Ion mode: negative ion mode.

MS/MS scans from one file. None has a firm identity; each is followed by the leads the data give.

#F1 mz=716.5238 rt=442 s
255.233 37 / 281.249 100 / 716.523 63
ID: Ion C39H75NO8P-, likely [M-H]- of C39H76NO8P; structure open. Confidence 0.99.
Assigned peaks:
716.523: precursor
281.249: C18H33O2-
255.233: C16H31O2-

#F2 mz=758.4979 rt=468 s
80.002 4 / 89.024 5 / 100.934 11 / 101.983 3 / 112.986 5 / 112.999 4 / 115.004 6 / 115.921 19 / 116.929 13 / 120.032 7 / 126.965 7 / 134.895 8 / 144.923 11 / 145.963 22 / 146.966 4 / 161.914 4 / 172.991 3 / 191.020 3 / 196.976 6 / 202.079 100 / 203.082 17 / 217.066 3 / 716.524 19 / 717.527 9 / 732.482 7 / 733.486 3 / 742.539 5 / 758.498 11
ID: Small ions: 115.004 C4H3O4-, 89.024 C3H5O3-.

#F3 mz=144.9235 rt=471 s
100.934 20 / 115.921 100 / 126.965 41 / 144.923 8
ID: Reads as inorganic or metal-containing ion. Confidence 0.80.

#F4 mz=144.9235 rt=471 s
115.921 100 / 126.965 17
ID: Reads as inorganic or metal-containing ion. Confidence 0.80.

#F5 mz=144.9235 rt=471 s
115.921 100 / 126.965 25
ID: Reads as inorganic or metal-containing ion. Confidence 0.80.

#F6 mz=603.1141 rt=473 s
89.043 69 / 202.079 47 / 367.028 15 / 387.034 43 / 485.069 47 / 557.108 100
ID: Neutral losses: CH2O2 to 557.108. Formula candidates: C23H27N2O15S-, score 0.10.

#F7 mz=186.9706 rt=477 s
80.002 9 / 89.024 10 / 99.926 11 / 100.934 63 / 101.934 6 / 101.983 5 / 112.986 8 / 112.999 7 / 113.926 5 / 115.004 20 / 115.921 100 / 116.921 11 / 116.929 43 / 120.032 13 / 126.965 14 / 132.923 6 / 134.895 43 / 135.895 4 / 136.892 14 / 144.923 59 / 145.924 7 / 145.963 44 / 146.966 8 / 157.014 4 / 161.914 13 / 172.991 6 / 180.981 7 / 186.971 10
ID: Reads as inorganic or metal-containing ion. Confidence 0.80.

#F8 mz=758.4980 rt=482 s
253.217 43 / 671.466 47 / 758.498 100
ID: Tentative composition C40H73NO10P-. Confidence 0.76.
Assigned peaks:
758.498: precursor
671.466: C37H68O8P- loss of C3H5NO2
253.217: C16H29O2-

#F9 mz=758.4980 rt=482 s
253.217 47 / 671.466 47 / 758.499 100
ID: Tentative composition C40H73NO10P-. Confidence 0.76.
Assigned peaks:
758.499: precursor
671.466: C37H68O8P- loss of C3H5NO2
253.217: C16H29O2-

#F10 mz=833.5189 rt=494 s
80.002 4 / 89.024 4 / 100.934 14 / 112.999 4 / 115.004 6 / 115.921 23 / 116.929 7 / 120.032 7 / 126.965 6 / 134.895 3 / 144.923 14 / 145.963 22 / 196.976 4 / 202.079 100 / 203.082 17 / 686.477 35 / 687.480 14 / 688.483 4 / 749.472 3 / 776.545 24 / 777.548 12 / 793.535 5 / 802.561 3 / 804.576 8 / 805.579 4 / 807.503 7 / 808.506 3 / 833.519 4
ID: Ion C43H78O13P-, likely [M-H]- of C43H79O13P; structure open. A better scan would help confirm this. Confidence 0.92.
Assigned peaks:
833.519: precursor
807.503: C41H76O13P- loss of C2H2
686.477: C41H66O8-•
115.004: C4H3O4-
89.024: C3H5O3-

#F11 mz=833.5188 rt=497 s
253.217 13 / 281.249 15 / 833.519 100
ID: Tentative composition C43H78O13P-. Confidence 0.68.
Assigned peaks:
833.519: precursor
281.249: C18H33O2-
253.217: C16H29O2-

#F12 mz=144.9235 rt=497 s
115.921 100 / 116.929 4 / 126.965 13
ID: Reads as inorganic or metal-containing ion. Confidence 0.80.

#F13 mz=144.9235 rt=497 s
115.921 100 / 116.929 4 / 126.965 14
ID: Reads as inorganic or metal-containing ion. Confidence 0.80.

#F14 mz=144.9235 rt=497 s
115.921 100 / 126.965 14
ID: Reads as inorganic or metal-containing ion. Confidence 0.80.

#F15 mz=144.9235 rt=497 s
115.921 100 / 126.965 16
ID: Reads as inorganic or metal-containing ion. Confidence 0.80.

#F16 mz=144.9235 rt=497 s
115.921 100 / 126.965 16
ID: Reads as inorganic or metal-containing ion. Confidence 0.80.

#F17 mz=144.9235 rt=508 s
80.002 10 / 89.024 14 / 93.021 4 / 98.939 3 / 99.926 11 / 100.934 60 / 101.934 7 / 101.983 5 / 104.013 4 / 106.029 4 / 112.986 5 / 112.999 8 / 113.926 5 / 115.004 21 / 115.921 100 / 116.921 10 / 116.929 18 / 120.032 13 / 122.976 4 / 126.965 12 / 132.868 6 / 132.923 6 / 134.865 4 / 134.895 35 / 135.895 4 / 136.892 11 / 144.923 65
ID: Reads as inorganic or metal-containing ion. Confidence 0.80.

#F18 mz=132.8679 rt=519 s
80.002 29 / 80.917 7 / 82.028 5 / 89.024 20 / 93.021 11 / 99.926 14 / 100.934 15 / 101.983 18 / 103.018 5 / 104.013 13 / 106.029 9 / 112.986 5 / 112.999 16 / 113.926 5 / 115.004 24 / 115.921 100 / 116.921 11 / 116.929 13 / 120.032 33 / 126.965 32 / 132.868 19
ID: Unknown.

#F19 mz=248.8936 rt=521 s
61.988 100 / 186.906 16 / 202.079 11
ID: Reads as inorganic or metal-containing ion. Confidence 0.80.
